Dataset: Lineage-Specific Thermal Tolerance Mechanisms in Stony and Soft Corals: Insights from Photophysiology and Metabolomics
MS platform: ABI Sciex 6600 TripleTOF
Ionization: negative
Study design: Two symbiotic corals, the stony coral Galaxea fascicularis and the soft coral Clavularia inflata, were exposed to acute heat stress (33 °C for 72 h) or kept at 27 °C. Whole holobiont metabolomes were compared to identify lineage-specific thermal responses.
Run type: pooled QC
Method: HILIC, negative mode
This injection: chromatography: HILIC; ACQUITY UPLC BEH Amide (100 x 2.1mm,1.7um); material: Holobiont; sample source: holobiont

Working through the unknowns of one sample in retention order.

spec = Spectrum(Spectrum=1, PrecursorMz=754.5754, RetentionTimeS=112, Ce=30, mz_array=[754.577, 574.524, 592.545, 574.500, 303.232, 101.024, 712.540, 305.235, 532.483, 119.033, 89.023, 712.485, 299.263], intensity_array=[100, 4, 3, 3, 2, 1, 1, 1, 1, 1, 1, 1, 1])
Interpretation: Likely the lipid HexCer 37:2;O3 (C43H81NO9, [M-H]-). A better scan would help confirm this. Estimated probability 0.84.
Assigned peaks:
- 89.023 C3H5O3-
- 101.024 C4H5O3-
- 119.033 C4H7O4-
- 303.232 C20H31O2-
- 305.235 C16H33O5-
- 574.524 C37H68NO3-
- 592.545 C41H70NO-
- 712.540 C40H74NO9- loss of C3H6
- 754.577 precursor

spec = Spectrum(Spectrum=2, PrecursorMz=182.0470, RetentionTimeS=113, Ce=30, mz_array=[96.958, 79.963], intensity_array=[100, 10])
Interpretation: Ion formula probably C5H12NO4S-. Estimated probability 0.68.
Assigned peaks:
- 96.958 HO4S- loss of C5H11N

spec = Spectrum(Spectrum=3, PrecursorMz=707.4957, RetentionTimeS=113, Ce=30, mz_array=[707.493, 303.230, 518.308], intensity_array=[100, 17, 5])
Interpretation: Tentatively the lipid PA O-38:5 (C41H73O7P, [M-H]-). A better scan would help confirm this. Estimated probability 0.61.
Assigned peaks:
- 303.230 C20H31O2-
- 707.493 precursor

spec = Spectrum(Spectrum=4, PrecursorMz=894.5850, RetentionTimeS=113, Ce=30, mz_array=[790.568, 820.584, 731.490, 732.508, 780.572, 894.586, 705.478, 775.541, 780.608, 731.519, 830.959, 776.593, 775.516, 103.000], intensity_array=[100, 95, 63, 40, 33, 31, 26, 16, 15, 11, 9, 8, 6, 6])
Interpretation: Ion formula probably C47H86NNaO11P-. This ion alone may not settle the call. Estimated probability 0.68.
Assigned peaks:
- 103.000 CH4NaO4-
- 894.586 precursor

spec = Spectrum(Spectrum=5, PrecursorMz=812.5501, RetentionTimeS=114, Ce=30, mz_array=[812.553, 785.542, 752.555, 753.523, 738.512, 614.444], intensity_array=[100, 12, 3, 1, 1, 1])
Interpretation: Ion formula probably C44H79NO10P-. A better scan would help confirm this.

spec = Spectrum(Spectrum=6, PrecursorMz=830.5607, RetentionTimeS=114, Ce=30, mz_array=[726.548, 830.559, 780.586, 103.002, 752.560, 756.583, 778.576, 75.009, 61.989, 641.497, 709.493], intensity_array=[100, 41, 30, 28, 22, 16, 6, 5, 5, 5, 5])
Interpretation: Small ions: 103.002 C3H3O4-, 75.009 C2H3O3-.

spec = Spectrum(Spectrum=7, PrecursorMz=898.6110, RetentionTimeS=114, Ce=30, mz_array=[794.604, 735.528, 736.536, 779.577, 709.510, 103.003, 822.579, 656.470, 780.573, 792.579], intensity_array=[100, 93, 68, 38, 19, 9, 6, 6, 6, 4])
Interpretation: Ion formula probably C49H89NO11P-. This ion alone may not settle the call. Estimated probability 0.62.
Assigned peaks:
- 103.003 C3H3O4-
- 779.577 C42H84O10P-
- 794.604 C46H85NO7P-

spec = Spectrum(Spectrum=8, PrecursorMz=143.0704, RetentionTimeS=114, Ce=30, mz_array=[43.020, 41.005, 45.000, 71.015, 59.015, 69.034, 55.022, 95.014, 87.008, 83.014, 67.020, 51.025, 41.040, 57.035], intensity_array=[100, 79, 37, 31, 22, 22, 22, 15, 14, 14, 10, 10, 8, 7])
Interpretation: The ion is C7H11O3-. A better scan would help confirm this. Estimated probability 0.98. The spectrum may be mixed.
Assigned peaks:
- 41.005 C2HO-
- 41.040 C3H5-
- 43.020 C2H3O-
- 51.025 C4H3- loss of C3H8O3
- 57.035 C3H5O- loss of C4H6O2
- 59.015 C2H3O2- loss of C5H8O
- 67.020 C4H3O- loss of C3H8O2
- 69.034 C4H5O- loss of C3H6O2
- 71.015 C3H3O2- loss of C4H8O
- 83.014 C4H3O2- loss of C3H8O
- 87.008 C3H3O3- loss of C4H8
- 95.014 C5H3O2- loss of C2H8O
